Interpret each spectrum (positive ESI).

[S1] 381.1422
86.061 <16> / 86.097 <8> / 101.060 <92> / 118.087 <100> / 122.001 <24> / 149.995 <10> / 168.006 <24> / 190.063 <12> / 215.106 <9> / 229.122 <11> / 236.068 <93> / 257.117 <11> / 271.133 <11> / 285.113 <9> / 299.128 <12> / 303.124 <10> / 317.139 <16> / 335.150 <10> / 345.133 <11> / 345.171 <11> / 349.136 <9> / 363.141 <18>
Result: By mass alone: 118.087 C5H12NO2+, 101.060 C5H9O2+, 86.097 C5H12N+, 86.061 C4H8NO+. RT = 317 s

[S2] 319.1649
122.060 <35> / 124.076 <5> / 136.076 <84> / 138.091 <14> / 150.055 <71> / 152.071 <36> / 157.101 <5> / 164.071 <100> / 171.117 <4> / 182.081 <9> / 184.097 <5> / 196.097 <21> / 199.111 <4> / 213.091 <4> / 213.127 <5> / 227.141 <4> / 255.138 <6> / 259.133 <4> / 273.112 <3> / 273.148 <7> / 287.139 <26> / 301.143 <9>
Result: Likely formula C17H22N2O4 ([M+H]+, ion C17H23N2O4+). (p = 0.89). RT = 353 s.
Peak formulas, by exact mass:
  259.133: C16H19O3+
  196.097: C10H14NO3+
  184.097: C9H14NO3+
  182.081: C9H12NO3+
  171.117: C13H15+
  164.071: C9H10NO2+
  152.071: C8H10NO2+
  150.055: C8H8NO2+
  138.091: C8H12NO+
  136.076: C8H10NO+
  124.076: C7H10NO+
  122.060: C7H8NO+

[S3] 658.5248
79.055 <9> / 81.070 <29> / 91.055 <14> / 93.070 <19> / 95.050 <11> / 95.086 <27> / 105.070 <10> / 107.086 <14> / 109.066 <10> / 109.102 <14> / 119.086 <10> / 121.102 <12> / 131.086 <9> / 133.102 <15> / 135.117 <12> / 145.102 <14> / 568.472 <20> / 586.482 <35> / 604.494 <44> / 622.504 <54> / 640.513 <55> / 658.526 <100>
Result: Ion formula C37H72NO8+; adduct and structure open. (p = 0.94). RT = 490 s.
Peak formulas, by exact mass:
  658.526: precursor
  622.504: C37H68NO6+
  604.494: C37H66NO5+
  568.472: C37H62NO3+
  135.117: C10H15+
  133.102: C10H13+
  131.086: C10H11+
  121.102: C9H13+
  119.086: C9H11+
  109.102: C8H13+
  109.066: C7H9O+
  107.086: C8H11+
  105.070: C8H9+
  95.086: C7H11+
  95.050: C6H7O+
  93.070: C7H9+
  91.055: C7H7+
  81.070: C6H9+
  79.055: C6H7+

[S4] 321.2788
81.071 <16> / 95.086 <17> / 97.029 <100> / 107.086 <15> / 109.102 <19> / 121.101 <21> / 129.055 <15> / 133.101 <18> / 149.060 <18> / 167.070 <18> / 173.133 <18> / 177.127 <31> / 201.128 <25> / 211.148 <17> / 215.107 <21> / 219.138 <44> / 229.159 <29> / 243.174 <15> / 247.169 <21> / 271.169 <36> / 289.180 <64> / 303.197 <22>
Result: [M+H]+ of C21H36O2; best candidate, uncertain: pregnanediol, CC(O)C1CCC2C3CCC4CC(O)CCC4(C)C3CCC12C. RT = 617 s

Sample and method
Source given for the study: environmental samples
Instrument: Q Exactive
Preparation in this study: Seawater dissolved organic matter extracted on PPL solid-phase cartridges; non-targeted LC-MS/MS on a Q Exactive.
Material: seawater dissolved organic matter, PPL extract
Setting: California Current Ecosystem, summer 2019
Extract: PPL solid-phase extraction
Title: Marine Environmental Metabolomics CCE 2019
